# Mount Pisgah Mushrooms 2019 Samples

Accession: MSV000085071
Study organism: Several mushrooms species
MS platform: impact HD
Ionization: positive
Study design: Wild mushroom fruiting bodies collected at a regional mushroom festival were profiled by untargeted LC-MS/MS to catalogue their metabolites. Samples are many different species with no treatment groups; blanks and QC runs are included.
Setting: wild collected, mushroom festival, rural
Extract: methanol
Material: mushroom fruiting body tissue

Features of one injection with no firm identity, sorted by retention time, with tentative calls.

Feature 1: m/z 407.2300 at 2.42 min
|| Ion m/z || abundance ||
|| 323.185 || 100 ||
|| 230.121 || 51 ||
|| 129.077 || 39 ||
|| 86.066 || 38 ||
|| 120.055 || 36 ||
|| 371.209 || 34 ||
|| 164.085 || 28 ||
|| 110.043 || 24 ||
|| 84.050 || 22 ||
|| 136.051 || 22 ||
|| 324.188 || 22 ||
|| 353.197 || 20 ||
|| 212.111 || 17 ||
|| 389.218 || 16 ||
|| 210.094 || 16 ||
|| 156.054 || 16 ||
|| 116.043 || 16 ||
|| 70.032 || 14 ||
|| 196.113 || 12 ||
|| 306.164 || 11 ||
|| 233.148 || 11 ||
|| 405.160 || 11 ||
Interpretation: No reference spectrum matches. No confident formula. Precursor loses H2O to 389.218, 2 H2O to 371.209, 3 H2O to 353.197.

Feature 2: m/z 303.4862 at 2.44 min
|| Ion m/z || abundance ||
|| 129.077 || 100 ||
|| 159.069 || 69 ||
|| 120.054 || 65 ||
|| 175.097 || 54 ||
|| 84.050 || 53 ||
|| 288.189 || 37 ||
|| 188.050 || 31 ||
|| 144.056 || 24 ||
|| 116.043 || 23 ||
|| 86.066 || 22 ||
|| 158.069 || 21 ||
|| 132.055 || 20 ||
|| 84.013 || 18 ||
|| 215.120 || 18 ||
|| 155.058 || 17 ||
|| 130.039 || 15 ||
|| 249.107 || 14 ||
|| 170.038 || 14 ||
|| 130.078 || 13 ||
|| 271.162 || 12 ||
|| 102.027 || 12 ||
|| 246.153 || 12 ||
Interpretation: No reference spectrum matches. No confident formula.

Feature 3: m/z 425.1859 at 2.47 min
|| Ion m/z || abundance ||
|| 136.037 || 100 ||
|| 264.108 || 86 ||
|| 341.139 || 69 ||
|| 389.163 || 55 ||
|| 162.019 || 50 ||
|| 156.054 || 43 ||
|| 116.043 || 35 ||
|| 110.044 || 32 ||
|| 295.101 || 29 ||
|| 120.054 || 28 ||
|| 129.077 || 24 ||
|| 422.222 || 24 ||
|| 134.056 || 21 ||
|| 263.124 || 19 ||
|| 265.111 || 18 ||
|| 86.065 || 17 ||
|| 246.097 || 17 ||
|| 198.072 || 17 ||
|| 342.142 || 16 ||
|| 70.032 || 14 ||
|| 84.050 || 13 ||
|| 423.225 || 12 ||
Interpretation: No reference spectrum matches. No confident formula. Precursor loses 2 H2O to 389.163.

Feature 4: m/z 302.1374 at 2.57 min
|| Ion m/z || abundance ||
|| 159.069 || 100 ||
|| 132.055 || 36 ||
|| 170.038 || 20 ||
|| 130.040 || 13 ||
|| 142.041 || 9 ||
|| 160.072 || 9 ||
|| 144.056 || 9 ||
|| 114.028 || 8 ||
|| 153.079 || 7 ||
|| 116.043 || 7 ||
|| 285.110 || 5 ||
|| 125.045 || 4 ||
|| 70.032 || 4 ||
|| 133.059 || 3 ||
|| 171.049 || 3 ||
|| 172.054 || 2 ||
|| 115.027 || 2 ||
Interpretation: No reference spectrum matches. No confident formula. Fragments with one fitting formula: 132.055 C7H6N3+, 130.040 C7H4N3+.

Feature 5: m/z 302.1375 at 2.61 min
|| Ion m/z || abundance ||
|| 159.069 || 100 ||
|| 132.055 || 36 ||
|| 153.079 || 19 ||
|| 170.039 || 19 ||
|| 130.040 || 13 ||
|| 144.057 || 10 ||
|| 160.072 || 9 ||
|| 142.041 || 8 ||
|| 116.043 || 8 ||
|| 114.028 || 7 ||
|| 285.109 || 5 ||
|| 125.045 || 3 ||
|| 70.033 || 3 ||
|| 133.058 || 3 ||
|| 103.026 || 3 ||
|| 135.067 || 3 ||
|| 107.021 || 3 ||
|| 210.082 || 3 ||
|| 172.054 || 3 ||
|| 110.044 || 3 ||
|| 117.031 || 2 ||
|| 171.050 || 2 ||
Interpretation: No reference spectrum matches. No confident formula. Fragments with one fitting formula: 132.055 C7H6N3+, 130.040 C7H4N3+.

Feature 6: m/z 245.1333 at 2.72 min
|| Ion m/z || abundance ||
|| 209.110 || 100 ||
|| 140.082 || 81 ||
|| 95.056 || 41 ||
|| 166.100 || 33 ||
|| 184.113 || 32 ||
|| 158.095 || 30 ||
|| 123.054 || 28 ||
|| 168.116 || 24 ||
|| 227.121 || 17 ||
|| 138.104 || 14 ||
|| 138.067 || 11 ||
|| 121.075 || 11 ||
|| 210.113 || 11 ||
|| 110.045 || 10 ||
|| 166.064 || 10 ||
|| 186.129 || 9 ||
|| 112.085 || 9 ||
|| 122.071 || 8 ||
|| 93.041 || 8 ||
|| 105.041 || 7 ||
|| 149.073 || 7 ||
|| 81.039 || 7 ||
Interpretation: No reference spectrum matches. No confident formula. Precursor loses H2O to 227.121.

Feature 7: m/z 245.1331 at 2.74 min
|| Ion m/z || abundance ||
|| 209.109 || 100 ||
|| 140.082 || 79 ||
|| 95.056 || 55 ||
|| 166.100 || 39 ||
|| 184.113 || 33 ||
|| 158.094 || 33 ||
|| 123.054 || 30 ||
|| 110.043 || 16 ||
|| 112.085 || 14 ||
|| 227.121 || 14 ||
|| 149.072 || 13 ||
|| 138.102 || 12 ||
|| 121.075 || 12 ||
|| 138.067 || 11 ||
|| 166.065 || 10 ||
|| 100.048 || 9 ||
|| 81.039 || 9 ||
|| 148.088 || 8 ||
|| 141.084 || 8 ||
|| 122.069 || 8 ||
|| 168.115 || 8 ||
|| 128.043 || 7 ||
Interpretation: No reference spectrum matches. No confident formula.

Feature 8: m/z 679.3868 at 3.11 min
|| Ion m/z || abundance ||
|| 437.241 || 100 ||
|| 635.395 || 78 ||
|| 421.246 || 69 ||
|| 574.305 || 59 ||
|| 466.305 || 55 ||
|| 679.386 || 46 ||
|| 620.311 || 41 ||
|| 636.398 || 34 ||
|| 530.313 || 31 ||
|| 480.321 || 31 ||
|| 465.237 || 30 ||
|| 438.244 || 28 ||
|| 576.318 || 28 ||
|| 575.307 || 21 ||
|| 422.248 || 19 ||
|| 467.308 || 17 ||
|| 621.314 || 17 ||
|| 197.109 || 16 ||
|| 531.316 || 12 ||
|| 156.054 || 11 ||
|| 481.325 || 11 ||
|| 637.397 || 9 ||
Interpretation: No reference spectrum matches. No confident formula. Precursor loses CO2 to 635.395, C3H9N to 620.311.

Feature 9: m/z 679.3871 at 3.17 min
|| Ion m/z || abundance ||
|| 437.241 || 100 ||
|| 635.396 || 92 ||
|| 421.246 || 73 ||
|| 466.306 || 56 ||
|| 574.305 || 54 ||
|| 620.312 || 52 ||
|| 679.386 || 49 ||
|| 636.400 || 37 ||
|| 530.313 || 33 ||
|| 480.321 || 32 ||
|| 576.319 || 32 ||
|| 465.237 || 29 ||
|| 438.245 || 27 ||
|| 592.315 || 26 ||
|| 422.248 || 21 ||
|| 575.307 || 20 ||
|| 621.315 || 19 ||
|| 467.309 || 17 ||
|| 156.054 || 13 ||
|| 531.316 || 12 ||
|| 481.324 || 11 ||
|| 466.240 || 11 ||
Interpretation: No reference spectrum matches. No confident formula. Precursor loses CO2 to 635.396, C3H9N to 620.312.

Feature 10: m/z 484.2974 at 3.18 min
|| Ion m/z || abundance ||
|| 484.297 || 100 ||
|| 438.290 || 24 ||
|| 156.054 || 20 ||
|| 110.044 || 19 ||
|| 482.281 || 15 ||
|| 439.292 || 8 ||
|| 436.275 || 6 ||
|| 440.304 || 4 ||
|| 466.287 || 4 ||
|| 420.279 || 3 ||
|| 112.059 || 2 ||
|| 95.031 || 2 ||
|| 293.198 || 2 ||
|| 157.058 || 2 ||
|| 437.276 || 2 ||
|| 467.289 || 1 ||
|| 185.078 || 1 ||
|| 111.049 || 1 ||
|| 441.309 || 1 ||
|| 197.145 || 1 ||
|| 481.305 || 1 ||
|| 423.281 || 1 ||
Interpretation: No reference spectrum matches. No confident formula. Precursor loses H2O to 466.287, CH2O2 to 438.290, CH2O2 + H2O to 420.279.

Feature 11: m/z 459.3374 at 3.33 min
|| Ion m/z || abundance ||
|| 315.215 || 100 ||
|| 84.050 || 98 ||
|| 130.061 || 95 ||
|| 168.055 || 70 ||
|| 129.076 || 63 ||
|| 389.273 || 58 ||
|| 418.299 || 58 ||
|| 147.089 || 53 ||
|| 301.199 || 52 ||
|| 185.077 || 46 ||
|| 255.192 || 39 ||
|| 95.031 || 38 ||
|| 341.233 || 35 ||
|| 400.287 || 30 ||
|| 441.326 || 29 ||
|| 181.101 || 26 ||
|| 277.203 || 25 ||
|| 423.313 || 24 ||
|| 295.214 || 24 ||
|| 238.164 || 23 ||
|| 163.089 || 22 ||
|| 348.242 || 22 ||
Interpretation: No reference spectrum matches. No confident formula. Precursor loses H2O to 441.326.

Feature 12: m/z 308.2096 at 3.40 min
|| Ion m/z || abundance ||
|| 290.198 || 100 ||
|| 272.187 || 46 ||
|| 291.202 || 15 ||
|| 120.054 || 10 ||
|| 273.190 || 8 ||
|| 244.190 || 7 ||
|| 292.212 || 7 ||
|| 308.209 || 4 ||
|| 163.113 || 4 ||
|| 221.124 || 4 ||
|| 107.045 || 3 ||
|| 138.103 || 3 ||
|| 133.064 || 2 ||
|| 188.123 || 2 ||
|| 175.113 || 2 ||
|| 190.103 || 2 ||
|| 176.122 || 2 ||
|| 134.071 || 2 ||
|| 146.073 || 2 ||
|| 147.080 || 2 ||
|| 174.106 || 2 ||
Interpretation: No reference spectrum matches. No confident formula. Precursor loses H2O to 290.198, 2 H2O to 272.187.

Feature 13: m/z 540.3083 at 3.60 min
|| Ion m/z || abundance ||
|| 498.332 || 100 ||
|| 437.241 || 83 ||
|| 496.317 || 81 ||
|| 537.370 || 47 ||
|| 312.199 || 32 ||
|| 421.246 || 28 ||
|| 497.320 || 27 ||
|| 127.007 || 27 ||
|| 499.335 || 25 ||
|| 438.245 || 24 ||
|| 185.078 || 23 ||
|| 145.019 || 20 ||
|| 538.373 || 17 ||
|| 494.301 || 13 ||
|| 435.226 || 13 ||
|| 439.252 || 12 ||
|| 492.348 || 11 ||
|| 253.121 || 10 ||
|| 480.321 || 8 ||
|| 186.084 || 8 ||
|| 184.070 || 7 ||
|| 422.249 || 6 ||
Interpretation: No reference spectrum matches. No confident formula. Precursor loses CO2 to 496.317, CH2O2 to 494.301.

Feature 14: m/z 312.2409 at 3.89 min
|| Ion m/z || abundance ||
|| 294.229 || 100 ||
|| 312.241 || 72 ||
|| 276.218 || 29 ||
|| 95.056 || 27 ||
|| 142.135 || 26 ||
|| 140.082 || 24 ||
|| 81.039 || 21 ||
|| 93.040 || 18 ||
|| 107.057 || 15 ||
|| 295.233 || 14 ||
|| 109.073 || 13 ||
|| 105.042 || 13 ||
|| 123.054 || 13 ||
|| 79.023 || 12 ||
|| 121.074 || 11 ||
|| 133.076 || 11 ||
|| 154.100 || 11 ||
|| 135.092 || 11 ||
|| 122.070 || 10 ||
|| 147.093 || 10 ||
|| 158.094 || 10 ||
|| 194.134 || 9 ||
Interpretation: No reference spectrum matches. Formula candidates: C15H30N5O2+ (51% of fragment height). If right, neutral C15H29N5O2, [M+H]+. Under C15H30N5O2+: fragment formulas: 294.229 C15H28N5O+, 276.218 C15H26N5+, 142.135 C7H16N3+, 140.082 C6H10N3O+, 135.092 C8H11N2+, 133.076 C8H9N2+. Precursor loses H2O to 294.229.

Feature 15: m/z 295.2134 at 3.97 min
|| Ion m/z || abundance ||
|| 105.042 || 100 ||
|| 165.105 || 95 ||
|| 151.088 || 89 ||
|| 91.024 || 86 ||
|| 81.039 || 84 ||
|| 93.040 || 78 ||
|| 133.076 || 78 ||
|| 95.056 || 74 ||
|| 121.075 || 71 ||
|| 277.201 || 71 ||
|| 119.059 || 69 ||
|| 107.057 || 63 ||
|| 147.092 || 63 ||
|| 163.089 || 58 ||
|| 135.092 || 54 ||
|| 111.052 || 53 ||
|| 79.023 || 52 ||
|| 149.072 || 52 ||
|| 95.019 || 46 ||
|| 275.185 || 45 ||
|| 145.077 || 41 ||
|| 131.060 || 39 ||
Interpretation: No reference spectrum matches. No confident formula. Precursor loses H2O to 277.201. Fragments with one fitting formula: 147.092 C9H11N2+, 135.092 C8H11N2+, 133.076 C8H9N2+, 131.060 C8H7N2+.

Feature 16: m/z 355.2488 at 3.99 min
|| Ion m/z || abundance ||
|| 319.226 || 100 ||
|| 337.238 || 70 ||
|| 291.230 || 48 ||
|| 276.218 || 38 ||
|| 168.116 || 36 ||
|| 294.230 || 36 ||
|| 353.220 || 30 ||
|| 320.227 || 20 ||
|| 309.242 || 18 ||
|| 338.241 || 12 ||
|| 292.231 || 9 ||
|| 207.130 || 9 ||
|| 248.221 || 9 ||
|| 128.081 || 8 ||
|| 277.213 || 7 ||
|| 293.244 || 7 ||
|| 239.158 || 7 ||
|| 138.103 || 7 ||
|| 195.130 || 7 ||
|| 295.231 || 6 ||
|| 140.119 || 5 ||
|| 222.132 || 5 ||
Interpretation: C20H35O5+; most likely C20H34O5 as [M+H]+. No structure assigned.

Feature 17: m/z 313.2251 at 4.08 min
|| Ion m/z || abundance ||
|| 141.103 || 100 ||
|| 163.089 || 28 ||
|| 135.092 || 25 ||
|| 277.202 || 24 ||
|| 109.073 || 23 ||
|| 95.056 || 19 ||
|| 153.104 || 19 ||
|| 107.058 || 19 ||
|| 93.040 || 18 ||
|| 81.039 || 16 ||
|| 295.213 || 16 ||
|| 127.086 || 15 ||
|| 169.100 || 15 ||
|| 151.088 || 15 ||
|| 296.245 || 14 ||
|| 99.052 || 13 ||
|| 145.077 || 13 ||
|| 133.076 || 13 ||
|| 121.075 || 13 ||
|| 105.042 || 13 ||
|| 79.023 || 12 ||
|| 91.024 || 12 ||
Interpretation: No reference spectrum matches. Formula candidates: C15H29N4O3+ (53% of fragment height). Precursor loses H2O to 295.213. Fragments with one fitting formula: 169.100 C13H13+, 141.103 C7H13N2O+, 135.092 C8H11N2+, 133.076 C8H9N2+.

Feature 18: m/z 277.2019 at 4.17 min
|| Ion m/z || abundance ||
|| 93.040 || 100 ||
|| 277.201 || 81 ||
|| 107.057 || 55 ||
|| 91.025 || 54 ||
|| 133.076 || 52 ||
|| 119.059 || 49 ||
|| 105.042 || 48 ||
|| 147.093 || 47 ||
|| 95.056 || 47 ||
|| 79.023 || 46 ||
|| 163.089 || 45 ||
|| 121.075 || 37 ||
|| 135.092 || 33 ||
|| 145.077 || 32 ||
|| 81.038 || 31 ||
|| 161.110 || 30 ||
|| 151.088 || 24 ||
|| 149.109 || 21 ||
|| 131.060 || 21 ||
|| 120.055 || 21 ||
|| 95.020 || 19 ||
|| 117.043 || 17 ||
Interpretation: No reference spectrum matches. No confident formula. Fragments with one fitting formula: 135.092 C8H11N2+, 133.076 C8H9N2+, 131.060 C8H7N2+, 120.055 C6H6N3+.

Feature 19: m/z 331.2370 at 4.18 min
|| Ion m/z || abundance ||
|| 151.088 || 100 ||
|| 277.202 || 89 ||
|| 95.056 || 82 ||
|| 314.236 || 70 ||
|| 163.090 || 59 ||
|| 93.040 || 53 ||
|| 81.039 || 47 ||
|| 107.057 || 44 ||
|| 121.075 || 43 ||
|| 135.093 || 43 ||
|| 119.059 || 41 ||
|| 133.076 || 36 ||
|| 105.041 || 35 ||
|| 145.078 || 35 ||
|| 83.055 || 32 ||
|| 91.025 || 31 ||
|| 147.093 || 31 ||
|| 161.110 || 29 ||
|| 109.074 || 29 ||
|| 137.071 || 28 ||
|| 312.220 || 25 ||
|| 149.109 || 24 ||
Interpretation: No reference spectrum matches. No confident formula. Fragments with one fitting formula: 137.071 C7H9N2O+, 133.076 C8H9N2+.

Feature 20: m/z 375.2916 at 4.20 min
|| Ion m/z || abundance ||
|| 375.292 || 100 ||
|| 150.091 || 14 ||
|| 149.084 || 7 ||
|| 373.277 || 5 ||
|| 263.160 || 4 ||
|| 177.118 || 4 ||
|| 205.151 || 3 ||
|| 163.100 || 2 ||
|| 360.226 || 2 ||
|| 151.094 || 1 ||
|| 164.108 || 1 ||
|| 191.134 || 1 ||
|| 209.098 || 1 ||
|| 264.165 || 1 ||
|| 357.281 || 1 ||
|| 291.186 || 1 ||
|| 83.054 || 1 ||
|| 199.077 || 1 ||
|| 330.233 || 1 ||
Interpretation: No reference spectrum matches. No confident formula. Fragments with one fitting formula: 164.108 C10H14NO+, 150.091 C9H12NO+.

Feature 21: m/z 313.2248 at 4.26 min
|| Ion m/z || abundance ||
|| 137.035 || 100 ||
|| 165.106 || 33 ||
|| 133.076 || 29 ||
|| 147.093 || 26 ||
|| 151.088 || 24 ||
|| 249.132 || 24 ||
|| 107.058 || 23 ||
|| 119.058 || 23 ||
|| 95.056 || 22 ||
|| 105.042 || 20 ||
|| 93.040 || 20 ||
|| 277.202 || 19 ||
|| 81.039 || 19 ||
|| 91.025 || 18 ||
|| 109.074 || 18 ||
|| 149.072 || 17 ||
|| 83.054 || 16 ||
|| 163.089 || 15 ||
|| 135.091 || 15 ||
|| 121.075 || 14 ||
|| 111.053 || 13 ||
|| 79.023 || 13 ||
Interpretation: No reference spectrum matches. No confident formula. Precursor loses 2 H2O to 277.202. Fragments with one fitting formula: 135.091 C8H11N2+, 133.076 C8H9N2+.

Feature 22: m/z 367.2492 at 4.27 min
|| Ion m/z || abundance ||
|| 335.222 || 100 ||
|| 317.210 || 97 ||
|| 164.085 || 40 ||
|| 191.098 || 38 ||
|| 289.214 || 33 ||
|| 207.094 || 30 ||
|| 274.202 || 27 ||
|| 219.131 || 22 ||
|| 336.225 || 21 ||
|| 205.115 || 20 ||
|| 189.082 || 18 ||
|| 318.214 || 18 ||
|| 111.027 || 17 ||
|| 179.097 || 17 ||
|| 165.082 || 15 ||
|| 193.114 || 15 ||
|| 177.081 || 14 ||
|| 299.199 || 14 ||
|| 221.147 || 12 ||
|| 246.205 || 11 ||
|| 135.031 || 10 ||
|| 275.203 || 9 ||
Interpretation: Ion formula C21H35O5+; adduct and structure open.
